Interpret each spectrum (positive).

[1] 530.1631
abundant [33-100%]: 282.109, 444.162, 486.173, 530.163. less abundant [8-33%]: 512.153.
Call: Neutral losses: H2O to 512.153. Formula candidates: C24H29NNaO11+, score 0.75; C30H28NO6S+, score 0.22. If right, neutral C24H29NO11, [M+Na]+. Assuming C24H29NNaO11+: peaks explained: 512.153 C24H27NNaO10+, 486.173 C23H29NNaO9+, 282.109 C15H17NNaO3+. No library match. Observed at 6.1 min.

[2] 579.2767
abundant [33-100%]: 343.100 [C13H20NaO9+], 439.230 [C21H36NaO8+], 579.276 [C28H44NaO11+ (precursor)]. less abundant [8-33%]: 149.023 [C8H5O3+], 203.052 [C6H12NaO6+], 337.756, 341.084 [C13H18NaO9+], 421.221 [C21H34NaO7+], 561.266 [C28H42NaO10+ (H2O lost)]. low abundance [0-8%]: 60.937, 66.886, 82.914, 256.100, 535.287 [C27H44NaO9+ (CO2 lost)].
Call: Ion C28H44NaO11+, likely [M+Na]+ of C28H44O11; structure open. This scan alone may not settle the call. Observed at 6.1 min.

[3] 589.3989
abundant [33-100%]: 589.399 [C37H53N2O4+ (precursor)]. less abundant [8-33%]: 147.044 [C9H7O2+], 218.117 [C13H16NO2+], 372.289. low abundance [0-8%]: 337.729, 337.763.
Call: Tentative composition C37H53N2O4+. Class: Steroids and steroid derivatives. Observed at 6.1 min.

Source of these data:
Species: Citrus limonia
MS platform: Orbitrap Fusion
Setting: botanical garden, adult live plants
Material: stem
Dataset: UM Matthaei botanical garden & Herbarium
Keywords: Plant peptides
MassIVE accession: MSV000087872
